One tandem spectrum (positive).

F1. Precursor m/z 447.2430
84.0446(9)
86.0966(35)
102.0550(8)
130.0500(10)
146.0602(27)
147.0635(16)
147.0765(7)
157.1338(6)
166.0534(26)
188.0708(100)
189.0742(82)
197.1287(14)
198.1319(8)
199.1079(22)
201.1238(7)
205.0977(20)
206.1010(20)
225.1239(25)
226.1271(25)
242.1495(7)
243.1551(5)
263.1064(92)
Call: By mass alone: 157.1338 C8H17N2O+, 147.0765 C5H11N2O3+, 130.0500 C5H8NO3+, 102.0550 C4H8NO2+, 86.0966 C5H12N+, 84.0446 C4H6NO+. Retention 1.2 min.

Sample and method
Source: Bacillus cereus
MS platform: Q Exactive
Preparation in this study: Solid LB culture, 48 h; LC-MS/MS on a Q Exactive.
Medium: LB agar
Time: 48 h
Genotype: wild type
Strain: AH187
Project: Baccereus
